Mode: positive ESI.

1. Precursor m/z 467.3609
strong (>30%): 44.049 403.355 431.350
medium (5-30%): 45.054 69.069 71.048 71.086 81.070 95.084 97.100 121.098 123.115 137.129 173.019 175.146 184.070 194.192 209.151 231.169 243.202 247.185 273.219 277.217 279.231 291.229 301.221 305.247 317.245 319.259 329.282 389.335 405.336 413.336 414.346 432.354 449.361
Ranked ion formulas (unconfirmed): C23H52N2O5P+ (88% of fragment height). Low-mass fragments fit 97.100 C7H13+, 81.070 C6H9+, 71.086 C5H11+, 69.069 C5H9+, 44.049 C2H6N+.

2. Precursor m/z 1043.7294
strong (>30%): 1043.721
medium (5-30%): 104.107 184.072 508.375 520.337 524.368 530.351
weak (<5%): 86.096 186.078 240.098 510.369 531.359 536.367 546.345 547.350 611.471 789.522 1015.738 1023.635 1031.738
Low-mass fragments fit 104.107 C5H14NO+, 86.096 C5H12N+. Often a marker: 104.107 (choline); isomers are possible.

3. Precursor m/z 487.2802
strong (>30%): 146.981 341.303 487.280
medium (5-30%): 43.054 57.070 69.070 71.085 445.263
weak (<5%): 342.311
C23H45NaO7P+; most likely C23H45O7P as [M+Na]+. No structure assigned. Estimated probability 0.77.
Annotated peaks: m/z 43.054 C3H7+; m/z 57.070 C4H9+; m/z 69.070 C5H9+; m/z 71.085 C5H11+; m/z 146.981 C2H5NaO4P+; m/z 341.303 C21H41O3+; m/z 487.280 C23H45NaO7P+ (precursor)
Possible structures for C23H45O7P [M+Na]+ (probability): CCCCCCCCCCCCCCCCCC(=O)OCC(O)COP1(=O)OCCO1 (in silico), p=0.12; C=COP(=O)(O)OCC(CO)OC(=O)CCCCCCCCCCCCCCCCC, p=0.08; other, p=0.80

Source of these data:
Source: Homo sapiens
Mass spectrometer: 6545 Q-TOF LC/MS
Dataset: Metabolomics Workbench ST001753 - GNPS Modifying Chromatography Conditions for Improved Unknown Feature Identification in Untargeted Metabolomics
Keywords: GNPS
